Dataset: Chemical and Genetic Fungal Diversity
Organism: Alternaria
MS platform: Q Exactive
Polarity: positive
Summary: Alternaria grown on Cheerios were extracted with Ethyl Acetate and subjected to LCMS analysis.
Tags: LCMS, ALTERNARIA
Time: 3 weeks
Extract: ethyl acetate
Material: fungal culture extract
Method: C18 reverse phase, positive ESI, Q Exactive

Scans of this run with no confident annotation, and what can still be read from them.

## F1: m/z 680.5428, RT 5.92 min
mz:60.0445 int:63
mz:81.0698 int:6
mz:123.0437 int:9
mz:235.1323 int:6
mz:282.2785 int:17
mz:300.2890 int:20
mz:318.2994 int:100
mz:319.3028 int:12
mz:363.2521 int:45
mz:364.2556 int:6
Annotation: By mass alone: 123.0437 C7H7O2+, 81.0698 C6H9+, 60.0445 C2H6NO+. Formula candidates: C40H74NO7+ 0.34.

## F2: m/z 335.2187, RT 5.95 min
mz:95.0853 int:7 C7H11+
mz:121.1009 int:7
mz:123.0437 int:8 C7H7O2+
mz:163.1114 int:10 C11H15O+
mz:181.1220 int:7 C11H17O2+
mz:243.1739 int:9 C17H23O+
mz:267.1380 int:6
mz:285.1478 int:7
mz:316.2265 int:11
mz:335.2185 int:100 precursor
Annotation: C18H32NaO4+; most likely C18H32O4 as [M+Na]+. No structure assigned. A better scan would help confirm this. (p = 0.74)

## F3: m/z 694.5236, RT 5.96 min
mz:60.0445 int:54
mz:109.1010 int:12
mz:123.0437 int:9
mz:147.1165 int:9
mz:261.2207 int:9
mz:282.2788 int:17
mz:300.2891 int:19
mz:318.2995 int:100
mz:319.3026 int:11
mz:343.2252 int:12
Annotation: Formula candidates: C40H72NO8+ 0.83. Top candidate: [M+H]+ of C40H71NO8. Assuming C40H72NO8+: fragment formulas: 343.2252 C22H31O3+, 318.2995 C18H40NO3+, 300.2891 C18H38NO2+, 282.2788 C18H36NO+, 261.2207 C18H29O+, 123.0437 C7H7O2+, 109.1010 C8H13+, 60.0445 C2H6NO+.

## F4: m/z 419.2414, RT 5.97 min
mz:107.0853 int:37 C8H11+
mz:109.1010 int:60 C8H13+
mz:125.0958 int:48 C8H13O+
mz:145.1009 int:26 C11H13+
mz:177.0519 int:35
mz:187.1478 int:31 C14H19+
mz:229.1559 int:63
mz:359.2204 int:27 C22H31O4+
mz:383.2184 int:100
mz:419.2444 int:45 precursor
Annotation: Ion formula C24H35O6+; adduct and structure open. A better scan would help confirm this. (p = 0.91)

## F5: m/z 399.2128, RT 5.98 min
mz:145.1008 int:17 C11H13+
mz:177.0518 int:56 C8H10NaO3+
mz:196.0965 int:23
mz:201.1633 int:59 C15H21+
mz:245.1507 int:21 C14H22NaO2+
mz:284.1374 int:22 C16H21NaO3+•
mz:311.1611 int:22 C18H24NaO3+
mz:312.1685 int:38 C18H25NaO3+•
mz:367.1869 int:61 C21H28NaO4+
mz:399.2129 int:100 precursor
Annotation: Ion formula probably C22H32NaO5+. (p = 0.71)

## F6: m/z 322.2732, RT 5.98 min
mz:60.0445 int:11 C2H6NO+
mz:62.0602 int:100 C2H8NO+
mz:81.0698 int:15 C6H9+
mz:93.0697 int:11 C7H9+
mz:95.0853 int:16 C7H11+
mz:107.0853 int:10 C8H11+
mz:109.1010 int:10 C8H13+
mz:121.1009 int:10
mz:261.2209 int:9 C18H29O+
mz:322.2737 int:31 precursor
Annotation: Tentatively the lipid NAE 18:3 (C20H35NO2, [M+H]+). (p = 0.97)

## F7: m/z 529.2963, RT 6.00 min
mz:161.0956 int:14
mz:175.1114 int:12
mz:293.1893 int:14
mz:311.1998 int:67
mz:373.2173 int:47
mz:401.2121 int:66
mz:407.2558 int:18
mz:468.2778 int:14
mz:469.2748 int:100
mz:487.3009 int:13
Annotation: Losses from the precursor: C2H4O2 to 469.2748.

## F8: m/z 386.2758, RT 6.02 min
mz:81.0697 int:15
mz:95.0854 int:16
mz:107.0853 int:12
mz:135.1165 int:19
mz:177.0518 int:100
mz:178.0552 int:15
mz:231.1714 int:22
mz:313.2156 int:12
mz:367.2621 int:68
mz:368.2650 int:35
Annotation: Ion formula probably C25H37O3+. What was isolated is the M+1 isotope of that ion. (p = 0.70)

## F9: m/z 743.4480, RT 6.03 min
mz:164.1068 int:3
mz:177.0519 int:20 C8H10NaO3+
mz:229.1558 int:6 C14H22NaO+
mz:306.2781 int:5
mz:308.2946 int:4
mz:381.2026 int:16 C22H30NaO4+
mz:382.2058 int:6
mz:383.2182 int:100 C22H32NaO4+
mz:384.2215 int:13
mz:385.2343 int:6 C22H34NaO4+
Annotation: Ion formula probably C44H64NaO8+. (p = 0.81)

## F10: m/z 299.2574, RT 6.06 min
mz:57.0701 int:99 C4H9+
mz:60.0445 int:78
mz:69.0699 int:87 C5H9+
mz:71.0855 int:59 C5H11+
mz:81.0697 int:97 C6H9+
mz:83.0854 int:94 C6H11+
mz:95.0854 int:100 C7H11+
mz:97.1010 int:93 C7H13+
mz:109.1010 int:66 C8H13+
mz:282.2786 int:67
Annotation: C18H35O3+; most likely C18H34O3 as [M+H]+. No structure assigned. (p = 0.82).
Ranked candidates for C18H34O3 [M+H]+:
  9-Oxooctadecanoic acid, CCCCCCCCCC(=O)CCCCCCCC(=O)O, p=0.46
  10-Oxooctadecanoic acid, CCCCCCCCC(=O)CCCCCCCCC(=O)O, p=0.05
  FA 18:1+1O, CCCCCCCCC1OC1CCCCCCCC(=O)O, p=0.04
  none of these, p=0.45

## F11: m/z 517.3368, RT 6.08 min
mz:67.0543 int:21 C5H7+
mz:69.0699 int:18 C5H9+
mz:81.0698 int:30 C6H9+
mz:86.0963 int:17 C5H12N+
mz:95.0854 int:29 C7H11+
mz:109.1011 int:22 C8H13+
mz:184.0730 int:100 C5H15NO4P+
mz:220.0941 int:20
mz:263.2364 int:22 C18H31O+
mz:359.1713 int:21 C16H28N2O5P+
Annotation: Ion formula probably C26H50N2O6P+. (p = 0.50)

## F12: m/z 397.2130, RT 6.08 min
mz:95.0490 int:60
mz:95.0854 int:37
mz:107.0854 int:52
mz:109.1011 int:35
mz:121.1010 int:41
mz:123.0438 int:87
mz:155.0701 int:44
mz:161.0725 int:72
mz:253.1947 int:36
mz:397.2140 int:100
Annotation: By mass alone: 155.0701 C8H11O3+, 123.0438 C7H7O2+, 109.1011 C8H13+, 107.0854 C8H11+, 95.0854 C7H11+, 95.0490 C6H7O+. Formula candidates: C21H34O5P+ 0.26.

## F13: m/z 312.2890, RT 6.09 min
mz:69.0698 int:17 C5H9+
mz:81.0698 int:17 C6H9+
mz:83.0854 int:12 C6H11+
mz:86.0598 int:68 C4H8NO+
mz:95.0853 int:18 C7H11+
mz:97.1010 int:9 C7H13+
mz:109.1010 int:12 C8H13+
mz:264.2681 int:11 C18H34N+
mz:276.2678 int:10 C19H34N+
mz:294.2784 int:100 C19H36NO+
Annotation: Tentatively the lipid SPB 19:2;O2 (C19H37NO2, [M+H]+). (p = 0.88)

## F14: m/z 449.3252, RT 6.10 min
mz:85.0646 int:85 C5H9O+
mz:113.0595 int:83 C6H9O2+
mz:253.1946 int:96
mz:269.1895 int:27
mz:271.2052 int:69 C19H27O+
mz:283.2413 int:30 C21H31+
mz:395.2932 int:32 C27H39O2+
mz:413.3038 int:43 C27H41O3+
mz:431.3139 int:72 C27H43O4+
mz:449.3248 int:100 precursor
Annotation: Ion formula probably C27H45O5+. (p = 0.59)

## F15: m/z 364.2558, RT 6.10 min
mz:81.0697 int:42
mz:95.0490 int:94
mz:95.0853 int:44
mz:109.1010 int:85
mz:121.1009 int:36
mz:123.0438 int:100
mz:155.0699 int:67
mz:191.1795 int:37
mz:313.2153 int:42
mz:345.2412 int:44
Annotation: Ion formula probably C22H35O4+. What was isolated is the M+1 isotope of that ion. (p = 0.74)
